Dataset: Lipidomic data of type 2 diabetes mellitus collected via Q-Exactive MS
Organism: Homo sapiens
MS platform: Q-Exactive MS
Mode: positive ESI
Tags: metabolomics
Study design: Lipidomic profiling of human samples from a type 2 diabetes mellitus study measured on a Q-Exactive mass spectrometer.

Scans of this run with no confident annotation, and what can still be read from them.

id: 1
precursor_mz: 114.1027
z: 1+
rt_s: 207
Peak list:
55.0187;4 / 55.0550;3 / 58.0659;4 / 70.0657;4 / 71.0611;100 C3H7N2+
72.0451;5 / 72.0815;9 C4H10N+ / 79.0548;2 / 88.9371;7 / 96.0811;13
114.1028;66 C5H12N3+ (precursor)
$$$$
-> Ion C5H12N3+, likely [M+H]+ of C5H11N3; structure open.

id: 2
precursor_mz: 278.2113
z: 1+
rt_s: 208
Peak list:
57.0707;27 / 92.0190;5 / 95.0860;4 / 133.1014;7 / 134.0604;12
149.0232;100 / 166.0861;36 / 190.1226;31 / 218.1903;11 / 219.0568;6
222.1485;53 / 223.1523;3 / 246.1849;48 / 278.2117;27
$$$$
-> Ion C17H28NO2+, likely [M+H]+ of C17H27NO2; structure open.

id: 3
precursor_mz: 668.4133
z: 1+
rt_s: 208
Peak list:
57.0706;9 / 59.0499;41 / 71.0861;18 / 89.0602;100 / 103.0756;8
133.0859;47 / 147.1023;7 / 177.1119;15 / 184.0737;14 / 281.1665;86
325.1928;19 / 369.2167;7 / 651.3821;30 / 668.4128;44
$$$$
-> Ranked ion formulas (unconfirmed): C32H63NO11P+ (69% of fragment height). If right, neutral C32H62NO11P, [M+H]+. If C32H63NO11P+: assigned ions: 325.1928 C18H30O3P+, 184.0737 C5H15NO4P+, 177.1119 C8H17O4+, 147.1023 C7H15O3+, 133.0859 C6H13O3+, 103.0756 C5H11O2+, 89.0602 C4H9O2+, 71.0861 C5H11+, 59.0499 C3H7O+, 57.0706 C4H9+. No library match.

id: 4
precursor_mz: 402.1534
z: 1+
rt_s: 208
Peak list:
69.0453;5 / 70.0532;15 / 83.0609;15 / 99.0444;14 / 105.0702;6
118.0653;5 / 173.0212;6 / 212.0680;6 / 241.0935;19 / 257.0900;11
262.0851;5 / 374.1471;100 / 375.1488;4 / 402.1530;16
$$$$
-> Low-mass fragments fit 105.0702 C8H9+, 99.0444 C5H7O2+, 83.0609 C4H7N2+. Ranked ion formulas (unconfirmed): C15H22ClN9NaO+ (90% of fragment height). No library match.

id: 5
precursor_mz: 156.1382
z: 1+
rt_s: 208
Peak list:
55.0550;2 / 58.0659;100 C3H8N+ / 73.0766;9 / 74.0606;3 / 81.0705;4
83.0860;2 / 96.0811;5 C6H10N+ / 97.0654;2 / 97.0766;4 / 98.0968;66 C6H12N+
110.0715;2 / 114.0921;3 / 114.9525;11 / 156.1380;55 C9H18NO+ (precursor)
$$$$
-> [M+H]+ of C9H17NO; best candidate, uncertain: Triacetonamine, CC1(C)CC(=O)CC(C)(C)N1.
Possible structures for C9H17NO [M+H]+ (probability): Triacetonamine, CC1(C)CC(=O)CC(C)(C)N1 66%; none of these 34%

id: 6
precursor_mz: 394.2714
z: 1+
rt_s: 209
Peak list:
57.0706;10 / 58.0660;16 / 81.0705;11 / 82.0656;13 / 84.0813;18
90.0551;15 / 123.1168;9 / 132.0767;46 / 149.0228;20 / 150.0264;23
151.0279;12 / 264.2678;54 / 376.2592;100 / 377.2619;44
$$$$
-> Tentative composition C19H41NO5P+.

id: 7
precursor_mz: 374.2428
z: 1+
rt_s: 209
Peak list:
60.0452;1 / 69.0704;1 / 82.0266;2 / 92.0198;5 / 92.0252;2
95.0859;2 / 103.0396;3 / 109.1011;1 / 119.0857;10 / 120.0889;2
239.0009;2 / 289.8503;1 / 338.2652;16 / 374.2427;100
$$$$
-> Tentative composition C21H32N3O3+. A better scan would help confirm this.

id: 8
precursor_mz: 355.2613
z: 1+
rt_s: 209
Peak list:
59.0499;20 C3H7O+ / 60.0452;63 C2H6NO+ / 69.0706;13 C5H9+ / 72.0450;17 C3H6NO+ / 80.0081;18
81.0704;12 C6H9+ / 83.0862;12 C6H11+ / 90.0554;44 C3H8NO2+ / 95.0858;17 C7H11+ / 103.0757;100 C5H11O2+
318.2361;12 / 336.2475;62 / 337.2493;18 / 355.2605;65 C19H35N2O4+ (precursor)
$$$$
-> Tentative composition C19H35N2O4+.

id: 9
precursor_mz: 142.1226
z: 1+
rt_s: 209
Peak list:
58.0659;41 C3H8N+ / 60.0451;4 C2H6NO+ / 71.0608;8 / 72.0449;4 C3H6NO+ / 83.0497;2
83.0861;9 C6H11+ / 84.0813;100 C5H10N+ / 85.0653;2 / 92.0208;4 / 99.0810;2
100.1123;8 C6H14N+ / 100.9372;2 / 142.1225;62 C8H16NO+ (precursor)
$$$$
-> Ion C8H16NO+, likely [M+H]+ of C8H15NO; structure open.

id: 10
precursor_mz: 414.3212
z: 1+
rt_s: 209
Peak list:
57.0707;17 C4H9+ / 71.0862;44 C5H11+ / 85.1018;9 C6H13+ / 89.0602;50 / 93.0701;8 C7H9+
119.0856;19 C9H11+ / 121.0648;63 C8H9O+ / 133.0859;20 / 165.0908;32 C10H13O2+ / 247.2050;7
271.1534;100 / 272.1563;7 / 374.2425;7 / 397.2945;39
$$$$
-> Ion formula C23H44NO5+; adduct and structure open.

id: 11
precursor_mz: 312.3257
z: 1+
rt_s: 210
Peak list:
57.0707;12 C4H9+ / 67.0550;4 C5H7+ / 69.0705;6 C5H9+ / 71.0862;11 C5H11+ / 81.0703;6 C6H9+
83.0860;3 C6H11+ / 85.0654;4 C5H9O+ / 85.1017;8 C6H13+ / 95.0859;9 C7H11+ / 97.1016;4 C7H13+
109.1013;5 C8H13+ / 267.2679;44 / 268.2707;3 / 312.3257;100 C20H42NO+ (precursor)
$$$$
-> Ion formula C20H42NO+; adduct and structure open.

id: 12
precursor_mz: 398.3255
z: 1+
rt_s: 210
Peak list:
57.0706;21 C4H9+ / 59.0611;7 / 60.0815;15 C3H10N+ / 71.0863;25 C5H11+ / 85.0289;100 C4H5O2+
85.1018;7 C6H13+ / 89.0602;27 / 92.0180;6 / 92.0239;10 / 121.0648;41 C8H9O+
165.0910;22 C10H13O2+ / 271.1529;45 / 272.1574;8 / 398.3253;54 C23H44NO4+ (precursor)
$$$$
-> Tentative composition C23H44NO4+.

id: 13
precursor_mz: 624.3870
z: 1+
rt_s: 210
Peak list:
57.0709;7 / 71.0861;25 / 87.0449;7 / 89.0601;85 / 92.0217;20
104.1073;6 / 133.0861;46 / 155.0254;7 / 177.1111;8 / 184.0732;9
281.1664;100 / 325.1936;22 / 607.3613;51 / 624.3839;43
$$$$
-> Low-mass fragments fit 133.0861 C6H13O3+, 104.1073 C5H14NO+, 89.0601 C4H9O2+, 71.0861 C5H11+. No confident formula. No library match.

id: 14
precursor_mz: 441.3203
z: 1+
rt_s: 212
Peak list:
57.0707;31 C4H9+ / 71.0862;57 C5H11+ / 85.1017;34 C6H13+ / 89.0602;100 / 93.0703;20 C7H9+
99.0444;28 C5H7O2+ / 121.0649;79 C8H9O+ / 133.0858;45 / 165.0908;40 C10H13O2+ / 209.1172;15 C12H17O3+
247.2049;17 / 291.2312;18 / 315.1797;97 / 441.3186;26 C25H45O6+ (precursor)
$$$$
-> Tentatively CCCCCCC(C)(C)c1ccc(OCCOCCOCCOCCOCCO)cc1 or a related isomer (C25H44O6, [M+H]+). Class: Benzene and substituted derivatives.
Possible structures for C25H44O6 [M+H]+ (probability): CCCCCCC(C)(C)c1ccc(OCCOCCOCCOCCOCCO)cc1 19%; CCCCCCCCCc1ccc(OCCOCCOCCOCCOCCO)cc1 13%; none of these 68%

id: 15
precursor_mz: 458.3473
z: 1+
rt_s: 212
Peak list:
57.0707;16 C4H9+ / 71.0862;51 C5H11+ / 85.1017;31 C6H13+ / 89.0602;91 / 121.0649;81 C8H9O+
133.0859;47 / 165.0908;41 C10H13O2+ / 209.1169;13 C12H17O3+ / 247.2054;18 C17H27O+ / 291.2314;16
315.1798;100 / 441.3206;100 / 442.3246;14 / 458.3475;13 C25H48NO6+ (precursor)
$$$$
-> Ion formula C25H48NO6+; adduct and structure open. Class: Benzene and substituted derivatives.

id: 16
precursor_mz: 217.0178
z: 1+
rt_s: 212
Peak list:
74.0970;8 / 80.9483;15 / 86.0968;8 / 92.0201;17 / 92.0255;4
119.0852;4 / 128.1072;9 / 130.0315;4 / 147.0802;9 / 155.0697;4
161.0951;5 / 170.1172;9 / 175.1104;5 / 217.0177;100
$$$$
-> No confident formula. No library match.

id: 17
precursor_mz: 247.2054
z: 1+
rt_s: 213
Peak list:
69.0706;2 / 107.0495;41 C7H7O+ / 121.0647;3 / 135.0804;62 C9H11O+ / 149.0960;6 C10H13O+
163.1116;100 C11H15O+ / 164.1151;4 / 165.0309;2 / 177.1275;5 C12H17O+ / 183.0417;5
229.0024;3
$$$$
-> Tentative composition C17H27O+.

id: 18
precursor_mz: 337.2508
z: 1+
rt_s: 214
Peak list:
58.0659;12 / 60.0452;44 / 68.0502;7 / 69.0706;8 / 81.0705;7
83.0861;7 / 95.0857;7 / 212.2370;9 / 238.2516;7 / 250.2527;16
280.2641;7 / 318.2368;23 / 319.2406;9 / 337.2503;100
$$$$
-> Tentative composition C17H38O4P+. May be an in-source fragment.

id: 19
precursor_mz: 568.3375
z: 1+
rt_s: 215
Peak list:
60.0816;3 / 67.0549;3 / 71.0737;3 / 81.0703;2 / 86.0970;23 C5H12N+
93.0703;3 / 95.0859;2 / 104.1073;100 C5H14NO+ / 146.9816;25 C2H5NaO4P+ / 184.0733;5
363.2892;4 / 509.2636;46 / 510.2675;5 / 568.3372;55 C28H52NNaO7P+ (precursor)
$$$$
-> A weak lead: LPC 20:3, C28H52NO7P, [M+Na]+.

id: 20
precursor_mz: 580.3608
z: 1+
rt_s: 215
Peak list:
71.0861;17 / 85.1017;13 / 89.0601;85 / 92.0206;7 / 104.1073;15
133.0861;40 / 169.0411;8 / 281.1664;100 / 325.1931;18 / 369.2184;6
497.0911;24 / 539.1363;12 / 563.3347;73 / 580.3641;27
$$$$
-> Low-mass fragments fit 133.0861 C6H13O3+, 104.1073 C5H14NO+, 89.0601 C4H9O2+, 85.1017 C6H13+, 71.0861 C5H11+. No confident formula. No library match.

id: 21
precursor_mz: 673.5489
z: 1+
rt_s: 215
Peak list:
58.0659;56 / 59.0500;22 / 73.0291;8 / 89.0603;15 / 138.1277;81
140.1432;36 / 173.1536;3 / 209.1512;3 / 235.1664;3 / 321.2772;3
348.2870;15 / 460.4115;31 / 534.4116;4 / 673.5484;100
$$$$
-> Low-mass fragments fit 138.1277 C9H16N+, 89.0603 C4H9O2+, 73.0291 C3H5O2+. No confident formula. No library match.

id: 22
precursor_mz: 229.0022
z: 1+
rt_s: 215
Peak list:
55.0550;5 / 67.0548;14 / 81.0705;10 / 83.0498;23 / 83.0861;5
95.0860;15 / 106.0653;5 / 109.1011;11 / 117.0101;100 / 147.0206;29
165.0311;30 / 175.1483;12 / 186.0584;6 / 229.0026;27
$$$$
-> Ranked ion formulas (unconfirmed): C5H11O6P2+ (56% of fragment height). If right, neutral C5H10O6P2, [M+H]+. If C5H11O6P2+: main product ions: 147.0206 C5H8O3P+, 83.0498 C5H7O+, 67.0548 C5H7+, 55.0550 C4H7+. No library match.

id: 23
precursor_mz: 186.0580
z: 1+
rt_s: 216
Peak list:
84.9602;8 / 87.1002;1 / 88.0220;2 C3H6NS+ / 92.0237;1 / 93.0577;3 C6H7N+•
98.9845;1 / 102.9705;1 / 106.0654;17 C7H8N+ / 124.9998;7 / 130.1591;3
163.0181;1 / 168.0472;4 / 186.0580;100 C8H12NO2S+ (precursor)
$$$$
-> Tentative composition C8H12NO2S+. This spectrum alone may not be enough to confirm it.

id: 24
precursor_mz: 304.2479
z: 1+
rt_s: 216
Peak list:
55.0550;2 / 69.0706;51 C5H9+ / 71.0498;2 / 83.0861;2 / 91.0548;3
111.1171;100 C8H15+ / 112.1204;3 / 113.0600;3 / 199.1691;21 C12H23O2+
$$$$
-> Likely 2,2,4-Trimethyl-1,3-pentadienol diisobutyrate, CC(C)C(=O)OCC(C)(C)C(OC(=O)C(C)C)C(C)C (C16H30O4, [M+NH4]+). Class: Carboxylic acids and derivatives.
Possible structures for C16H30O4 [M+NH4]+ (probability): 2,2,4-Trimethyl-1,3-pentadienol diisobutyrate, CC(C)C(=O)OCC(C)(C)C(OC(=O)C(C)C)C(C)C 87%; (3-butanoyloxy-2,2,4-trimethylpentyl) butanoate, CCCC(=O)OCC(C)(C)C(OC(=O)CCC)C(C)C 4%; none of these 9%

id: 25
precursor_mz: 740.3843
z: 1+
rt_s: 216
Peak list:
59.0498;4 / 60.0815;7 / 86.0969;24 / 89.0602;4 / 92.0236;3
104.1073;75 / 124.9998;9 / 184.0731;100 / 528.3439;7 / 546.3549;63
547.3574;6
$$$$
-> Low-mass fragments fit 104.1073 C5H14NO+, 86.0969 C5H12N+. No confident formula. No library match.

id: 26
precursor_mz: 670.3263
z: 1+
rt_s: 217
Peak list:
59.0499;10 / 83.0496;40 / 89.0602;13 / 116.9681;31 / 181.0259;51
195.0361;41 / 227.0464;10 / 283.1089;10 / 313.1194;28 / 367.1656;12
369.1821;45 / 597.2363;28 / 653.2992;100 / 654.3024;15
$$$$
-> Ion C33H54NO9P2+, likely [M+NH4]+ of C33H50O9P2; structure open.

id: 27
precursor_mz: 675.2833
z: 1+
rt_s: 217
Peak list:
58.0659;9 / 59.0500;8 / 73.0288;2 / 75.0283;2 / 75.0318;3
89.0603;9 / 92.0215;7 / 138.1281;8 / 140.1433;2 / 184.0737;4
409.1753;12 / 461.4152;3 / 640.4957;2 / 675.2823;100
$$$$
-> Low-mass fragments fit 138.1281 C9H16N+, 89.0603 C4H9O2+, 73.0288 C3H5O2+. No confident formula. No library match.

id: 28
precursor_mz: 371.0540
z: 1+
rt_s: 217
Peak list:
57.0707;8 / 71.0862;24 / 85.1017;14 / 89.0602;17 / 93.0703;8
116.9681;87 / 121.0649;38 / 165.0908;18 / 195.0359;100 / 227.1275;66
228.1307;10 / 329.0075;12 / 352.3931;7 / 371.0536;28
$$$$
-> Reads as metal adduct ion. A better scan would help confirm this.

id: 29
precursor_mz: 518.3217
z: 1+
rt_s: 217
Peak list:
57.0707;12 C4H9+ / 71.0737;3 / 71.0862;14 C5H11+ / 81.0704;6 C6H9+ / 83.0861;5 C6H11+
85.1018;9 C6H13+ / 86.0970;41 C5H12N+ / 95.0859;8 C7H11+ / 104.1073;4 / 109.1015;5 C8H13+
146.9816;97 C2H5NaO4P+ / 313.2735;47 / 459.2479;42 / 518.3215;100 C24H50NNaO7P+ (precursor)
$$$$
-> Probably LPC 16:0, C24H50NO7P, as [M+Na]+.
